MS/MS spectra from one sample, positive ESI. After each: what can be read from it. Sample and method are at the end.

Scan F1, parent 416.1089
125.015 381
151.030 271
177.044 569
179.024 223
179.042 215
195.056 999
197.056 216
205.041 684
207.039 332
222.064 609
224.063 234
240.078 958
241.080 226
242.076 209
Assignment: Neutral losses: C6H8O6 to 240.078. Ranked ion formulas (unconfirmed): C17H23NO9P+ 0.69; C16H22N3O8S+ 0.28. The first would be C17H22NO9P as [M+H]+. Under C17H23NO9P+: fragments: 242.076 C7H17NO6P+, 240.078 C11H15NO3P+, 207.039 C7H12O5P+, 197.056 C6H14O5P+. Elutes at 0.4 min.

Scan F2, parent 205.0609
120.033 52
120.049 91
130.027 98
131.032 66
131.950 54
132.032 74
133.092 52
140.050 49
147.055 999 C8H7N2O+ (C2H2O2 lost)
148.041 156
148.061 192
186.091 54
192.037 64
205.058 424 precursor
Assignment: Likely formula C10H8N2O3 ([M+H]+, ion C10H9N2O3+). A better scan would help confirm this. Elutes at 2.2 min.
Ranked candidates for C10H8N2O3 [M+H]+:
  O=C(O)Cn1cnc2ccccc2c1=O 0.41
  none of these 0.59

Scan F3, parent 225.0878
108.075 94
134.059 458 C8H8NO+ (C2H5NO3 lost)
136.077 271
138.058 113
150.054 120 C8H8NO2+ (C2H5NO2 lost)
162.055 999 C9H8NO2+ (CH5NO2 lost)
163.056 163
164.073 283
179.082 147 C9H11N2O2+ (CH2O2 lost)
180.064 640 C9H10NO3+ (CH3NO lost)
182.084 266
190.046 249
208.062 756
209.063 122
Assignment: Likely formula C10H12N2O4 ([M+H]+, ion C10H13N2O4+). Elutes at 2.3 min.

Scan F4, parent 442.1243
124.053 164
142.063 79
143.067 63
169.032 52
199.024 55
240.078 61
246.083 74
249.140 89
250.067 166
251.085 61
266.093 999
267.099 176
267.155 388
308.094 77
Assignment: Neutral losses: C6H8O6 to 266.093. Ranked ion formulas (unconfirmed): C22H24N3O3S2+ 0.19. Elutes at 2.3 min.

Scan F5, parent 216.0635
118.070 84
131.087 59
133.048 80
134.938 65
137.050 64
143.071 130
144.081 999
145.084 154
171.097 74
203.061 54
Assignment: Small ions: 144.081 C10H10N+. Ranked ion formulas (unconfirmed): C12H10NO3+ 0.70. The first would be C12H9NO3 as [M+H]+. Elutes at 2.3 min.

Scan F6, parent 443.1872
162.998 96
184.083 83
199.016 87
217.026 182
241.083 76
249.098 87
249.146 311
266.098 196
267.153 999 C13H24NaO4+
268.154 137
328.148 81
425.176 246 C19H30NaO9+ (H2O lost)
426.177 110
443.185 266 precursor
Assignment: Ion formula probably C19H32NaO10+. Elutes at 2.4 min.

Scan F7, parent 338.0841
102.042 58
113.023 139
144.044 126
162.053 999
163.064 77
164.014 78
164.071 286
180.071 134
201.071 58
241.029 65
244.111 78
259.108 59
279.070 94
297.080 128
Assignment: Neutral losses: C6H8O6 to 162.053. Small ions: 113.023 C5H5O3+. Elutes at 2.4 min.

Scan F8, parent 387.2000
95.088 120
119.086 356 C9H11+
123.116 90 C9H15+
133.099 638 C10H13+
134.104 124
135.118 219
136.123 125
175.147 999 C13H19+
176.150 147
191.143 101 C13H19O+
193.164 102
227.098 92
237.129 88
341.138 107
Assignment: Ion formula probably C19H31O8+. Elutes at 2.6 min.

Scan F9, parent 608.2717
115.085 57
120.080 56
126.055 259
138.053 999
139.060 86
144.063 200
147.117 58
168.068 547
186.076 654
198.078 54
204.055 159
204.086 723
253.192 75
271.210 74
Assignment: Small ions: 126.055 C6H8NO2+, 115.085 C5H11N2O+. Elutes at 2.6 min.

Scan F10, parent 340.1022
95.016 51
113.021 60
119.053 40
141.017 68 C6H5O4+
152.073 88
162.056 69
164.071 999 C9H10NO2+
165.068 135 C13H9+
180.065 188 C9H10NO3+
188.073 82
207.077 45
279.071 53
297.084 102
322.136 48
Assignment: Likely formula C15H17NO8 ([M+H]+, ion C15H18NO8+). Elutes at 2.6 min.

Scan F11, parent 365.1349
138.053 423 C7H8NO2+
166.051 389
182.082 336 C9H12NO3+
208.062 424
226.086 545 C14H12NO2+
240.104 416
241.097 999 C14H13N2O2+
256.094 392 C15H14NO3+
269.098 405 C13H17O6+ (C4H4N2O lost)
283.100 413
287.104 950 C15H15N2O4+ (C2H6O3 lost)
301.119 667 C16H17N2O4+ (CH2O2 + H2O lost)
319.125 418 C16H19N2O5+ (CH2O2 lost)
347.121 817 C17H19N2O6+ (H2O lost)
Assignment: Ion formula probably C17H21N2O7+. Another ion of the same compound would help confirm this. Elutes at 2.8 min.

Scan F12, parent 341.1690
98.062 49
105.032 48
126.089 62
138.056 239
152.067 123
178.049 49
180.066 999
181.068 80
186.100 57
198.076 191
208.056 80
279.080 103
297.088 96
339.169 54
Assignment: Ranked ion formulas (unconfirmed): C16H25N2O6+ 0.10. Elutes at 2.9 min.

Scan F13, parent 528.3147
126.056 158 C6H8NO2+
135.116 71 C10H15+
138.054 999 C7H8NO2+
139.048 89
144.065 491 C6H10NO3+
147.117 69 C11H15+
159.119 66
168.065 254 C8H10NO3+
186.078 444
204.086 464 C8H14NO5+
253.190 128
271.199 63
272.190 72
526.279 63
Assignment: Ion formula probably C27H46NO9+. Elutes at 3.1 min.

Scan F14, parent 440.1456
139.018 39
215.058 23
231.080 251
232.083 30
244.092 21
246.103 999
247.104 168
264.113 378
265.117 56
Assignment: Neutral losses: C6H8O6 to 264.113. Ranked ion formulas (unconfirmed): C21H27ClNO7+ 0.19; C19H26N3O7S+ 0.15. Elutes at 3.1 min.

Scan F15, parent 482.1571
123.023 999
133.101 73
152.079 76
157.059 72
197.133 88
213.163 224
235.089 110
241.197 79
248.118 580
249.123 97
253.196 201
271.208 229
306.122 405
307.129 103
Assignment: Neutral losses: C6H8O6 to 306.122. Small ions: 133.101 C10H13+. Elutes at 3.3 min.

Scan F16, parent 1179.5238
126.054 26
138.055 78 C7H8NO2+
168.064 54 C8H10NO3+
186.075 130 C8H12NO4+
204.087 999
205.088 91
222.096 350
223.099 26
271.207 20
492.301 30
510.310 25
590.263 55
Assignment: Ion formula probably C54H87N2O22S2+. Another ion of the same compound would help confirm this. Elutes at 3.4 min.

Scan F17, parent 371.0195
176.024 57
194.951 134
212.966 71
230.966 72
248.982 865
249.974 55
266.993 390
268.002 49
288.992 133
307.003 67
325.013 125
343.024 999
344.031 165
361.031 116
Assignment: Neutral losses: CO to 343.024, CH2O2 to 325.013. Elutes at 3.5 min.

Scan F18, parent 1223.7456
126.054 23
138.054 45 C7H8NO2+
168.065 37
186.076 106 C8H12NO4+
204.086 999 C8H14NO5+
205.089 83
222.097 216 C8H16NO6+
223.101 20
373.273 26
612.373 114
613.376 31
Assignment: Ion formula probably C64H107N2O20+. Another ion of the same compound would help confirm this. Elutes at 3.6 min.

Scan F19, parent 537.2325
141.018 651 C6H5O4+
171.117 384 C13H15+
239.143 673 C17H19O+
264.148 364
265.155 660 C19H21O+
266.162 530
267.172 447 C19H23O+
269.186 603 C19H25O+
279.172 375 C20H23O+
307.169 536 C21H23O2+
311.203 519
325.178 999 C21H25O3+
343.187 829 C21H27O4+
361.203 667 C21H29O5+
Assignment: Ion formula probably C27H37O11+. Elutes at 3.7 min.

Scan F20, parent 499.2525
126.025 162
141.019 187 C6H5O4+
159.117 171 C12H15+
227.141 230 C16H19O+
241.166 149
251.183 226 C12H27O5+
267.171 192 C19H23O+
269.190 527 C19H25O+
285.185 425 C19H25O2+
287.198 999 C19H27O2+
288.202 250
289.209 160
305.209 256 C19H29O3+
333.219 151 C24H29O+
Assignment: Ion formula probably C25H39O10+. Elutes at 3.7 min.

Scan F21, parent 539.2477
121.064 530 C8H9O+
141.018 569 C6H5O4+
159.029 329 C6H7O5+
241.158 358 C17H21O+
267.171 695 C19H23O+
268.179 440
269.187 466 C19H25O+
281.186 303 C20H25O+
291.170 427 C21H23O+
297.183 848 C20H25O2+
309.183 969 C21H25O2+
327.191 975 C21H27O3+
345.206 999 C21H29O4+
363.213 523 C21H31O5+
Assignment: [M+H]+ of C27H38O11; a weak lead is cortisol 21-glucuronide, CC12CCC(=O)C=C1CCC1C2C(O)CC2(C)C1CCC2(O)C(=O)COC1OC(C(=O)O)C(O)C(O)C1O or something close to it. Elutes at 3.7 min.
Ranked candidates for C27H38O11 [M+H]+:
  cortisol 21-glucuronide, CC12CCC(=O)C=C1CCC1C2C(O)CC2(C)C1CCC2(O)C(=O)COC1OC(C(=O)O)C(O)C(O)C1O 0.23
  CC12CCC(=O)C=C1CCC1C2C(O)CC2(C)C1CCC2(O)C(=O)COC(=O)C1OC(O)C(O)C(O)C1O 0.19
  none of these 0.58

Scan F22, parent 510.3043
126.055 176 C6H8NO2+
129.101 106
138.054 999 C7H8NO2+
144.066 284 C6H10NO3+
145.102 119
168.065 282 C8H10NO3+
186.075 251 C8H12NO4+
204.087 398 C8H14NO5+
253.195 101 C19H25+
255.208 127 C19H27+
299.235 102 C21H31O+
315.228 98 C21H31O2+
334.272 97 C21H36NO2+
510.300 149 precursor
Assignment: Ion formula probably C27H44NO8+. Elutes at 3.8 min.

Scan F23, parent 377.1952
147.078 86 C10H11O+
173.099 144
195.115 114 C15H15+
199.110 87 C14H15O+
211.112 99 C15H15O+
213.143 85
251.141 596 C18H19O+
252.151 182
265.156 999 C19H21O+
266.164 890
267.171 196 C19H23O+
284.177 134
341.181 89
377.192 250 precursor
Assignment: Likely formula C21H28O6 ([M+H]+, ion C21H29O6+). A better scan would help confirm this. Elutes at 3.8 min.
Ranked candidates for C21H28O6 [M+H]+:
  CC12C=CC(=O)C=C1CCC1C2C(O)CC2(C)C1CCC2(O)C(=O)C(O)O 0.23
  16alpha-Hydroxyprednisolone, CC12C=CC(=O)C=C1CCC1C2C(O)CC2(C)C1CC(O)C2(O)C(=O)CO 0.08
  CC12C=CC(=O)C=C1CCC1C2C(O)CC2(C)C(O)(C(=O)CO)CCC12O 0.03
  6beta-hydroxyprednisolone, CC12C=CC(=O)C=C1C(O)CC1C2C(O)CC2(C)C1CCC2(O)C(=O)CO 0.03
  none of these 0.63

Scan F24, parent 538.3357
126.054 260 C6H8NO2+
138.055 999 C7H8NO2+
139.057 102
144.065 331 C6H10NO3+
148.001 45
149.134 57
159.117 70 C12H15+
168.066 253 C8H10NO3+
186.075 379 C8H12NO4+
204.086 373 C8H14NO5+
271.207 116 C19H27O+
281.221 90
299.237 97 C21H31O+
329.211 91 C21H29O3+
Assignment: Likely formula C29H47NO8 ([M+H]+, ion C29H48NO8+). Elutes at 3.9 min.

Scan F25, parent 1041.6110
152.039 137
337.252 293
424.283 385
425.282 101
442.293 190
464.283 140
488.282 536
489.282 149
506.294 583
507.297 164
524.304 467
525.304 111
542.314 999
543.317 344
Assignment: Ion formula probably C54H93N2O13S2+. Another ion of the same compound would help confirm this. Elutes at 4.3 min.

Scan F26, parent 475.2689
133.099 479 C10H13+
147.119 396
149.132 424 C11H17+
159.117 433 C12H15+
161.136 470
173.132 351 C13H17+
185.130 287 C14H17+
187.147 432 C14H19+
199.147 314 C15H19+
211.151 399
241.195 293 C18H25+
281.227 999 C21H29+
283.244 332
299.236 934 C21H31O+
Assignment: Ion formula probably C27H39O7+. Elutes at 4.5 min.

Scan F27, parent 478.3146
145.101 368 C11H13+
147.116 144 C11H15+
149.131 177 C11H17+
199.148 196 C15H19+
201.163 149 C15H21+
213.161 189 C16H21+
227.143 198 C16H19O+
309.257 999 C23H33+
310.259 265
319.239 210 C24H31+
337.252 445 C24H33O+
355.261 445 C24H35O2+
426.300 253
478.317 177 precursor
Assignment: Ion formula probably C27H44NO6+. Likely class: Steroids and steroid derivatives. Elutes at 4.6 min.
Ranked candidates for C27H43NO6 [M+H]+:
  CC(CCC(=O)NC(CO)C(=O)O)C1CCC2C3CCC4CC(O)CCC4(C)C3CC(=O)C12C (in silico) 0.09
  CC(CCC(=C=O)NCC(=O)O)C1CCC2C3C(O)CC4CC(O)CCC4(C)C3CC(O)C12C 0.04
  none of these 0.87

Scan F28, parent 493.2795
105.070 140 C8H9+
119.087 196
141.019 155 C6H5O4+
145.100 164 C11H13+
171.119 149
173.130 203 C13H17+
185.131 172 C14H17+
255.210 172 C19H27+
279.234 140
281.224 592 C21H29+
282.229 227
299.234 999 C21H31O+
317.245 347 C21H33O2+
318.244 160
Assignment: Ion formula probably C27H41O8+. Elutes at 4.7 min.

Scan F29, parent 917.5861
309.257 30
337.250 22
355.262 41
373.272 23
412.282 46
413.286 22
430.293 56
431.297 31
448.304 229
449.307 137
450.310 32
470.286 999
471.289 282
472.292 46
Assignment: Ion formula probably C52H82N2NaO10+. Elutes at 4.8 min.

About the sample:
Source given for the study: animalia
Acquired on: maXis
Preparation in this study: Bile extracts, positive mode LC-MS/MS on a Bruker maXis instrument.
Material: bile
Method: positive mode LC-MS/MS, maXis
Study: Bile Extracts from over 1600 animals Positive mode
Tags: Bile Acids, Animals, Bile Salts
MassIVE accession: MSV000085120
